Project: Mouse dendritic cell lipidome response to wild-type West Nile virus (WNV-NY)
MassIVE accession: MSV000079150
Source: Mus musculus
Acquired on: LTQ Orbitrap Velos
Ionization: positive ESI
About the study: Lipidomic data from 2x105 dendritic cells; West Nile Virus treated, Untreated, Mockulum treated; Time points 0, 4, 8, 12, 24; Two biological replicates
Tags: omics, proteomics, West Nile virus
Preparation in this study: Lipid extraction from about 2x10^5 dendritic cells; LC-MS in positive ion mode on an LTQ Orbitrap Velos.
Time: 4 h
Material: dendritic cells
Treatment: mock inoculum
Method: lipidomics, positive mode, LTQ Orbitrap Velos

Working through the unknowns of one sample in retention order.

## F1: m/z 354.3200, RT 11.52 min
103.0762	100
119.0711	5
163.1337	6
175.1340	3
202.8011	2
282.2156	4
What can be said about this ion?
Fragments with one fitting formula: 103.0762 C5H11O2+. No confident formula. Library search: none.

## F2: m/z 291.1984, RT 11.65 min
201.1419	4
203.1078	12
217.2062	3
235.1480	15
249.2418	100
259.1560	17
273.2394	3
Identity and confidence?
Ion formula C18H27O3+; adduct and structure open. This scan alone may not settle the call. Much of the strong signal is not assigned to this ion.

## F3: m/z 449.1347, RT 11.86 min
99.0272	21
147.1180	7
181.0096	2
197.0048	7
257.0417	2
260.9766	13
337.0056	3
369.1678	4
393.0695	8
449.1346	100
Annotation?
Mass differences fit HPO3 to 369.1678. Fragments with one fitting formula: 147.1180 C11H15+. No confident formula. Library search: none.

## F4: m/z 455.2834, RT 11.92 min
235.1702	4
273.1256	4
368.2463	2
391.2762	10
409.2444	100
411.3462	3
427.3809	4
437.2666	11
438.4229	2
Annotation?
Best ion formula, uncertain: C28H39O5+. This scan alone may not settle the call. Much of the strong signal is not assigned to this ion.

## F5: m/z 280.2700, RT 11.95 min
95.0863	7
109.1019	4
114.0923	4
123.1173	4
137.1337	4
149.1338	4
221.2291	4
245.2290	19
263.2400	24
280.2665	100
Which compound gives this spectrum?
No confident formula. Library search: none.

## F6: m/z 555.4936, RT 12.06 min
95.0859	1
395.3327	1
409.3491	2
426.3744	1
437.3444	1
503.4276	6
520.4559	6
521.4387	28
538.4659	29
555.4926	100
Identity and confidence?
Mass differences fit NH3 to 538.4659, H2O + NH3 to 520.4559. Candidate ion formulas, none certain: C36H63N2O2+ (39% of fragment height). The first would be C36H62N2O2 as [M+H]+. If C36H63N2O2+: main product ions: 538.4659 C36H60NO2+, 520.4559 C36H58NO+, 409.3491 C29H45O+, 395.3327 C28H43O+, 95.0859 C7H11+. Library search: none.

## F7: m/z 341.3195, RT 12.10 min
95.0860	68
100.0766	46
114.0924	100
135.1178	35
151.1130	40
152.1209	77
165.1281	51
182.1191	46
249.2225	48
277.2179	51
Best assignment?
Candidate ion formulas, none certain: C20H41N2O2+ (82% of fragment height). The first would be C20H40N2O2 as [M+H]+. If C20H41N2O2+: assigned ions: 249.2225 C17H29O+, 182.1191 C10H16NO2+, 165.1281 C11H17O+, 151.1130 C10H15O+, 135.1178 C10H15+, 114.0924 C6H12NO+, 100.0766 C5H10NO+, 95.0860 C7H11+. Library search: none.

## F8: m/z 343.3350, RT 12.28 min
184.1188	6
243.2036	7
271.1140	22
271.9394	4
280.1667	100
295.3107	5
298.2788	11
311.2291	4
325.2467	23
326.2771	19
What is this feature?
Best ion formula, uncertain: C20H43N2O2+. Much of the strong signal is not assigned to this ion.
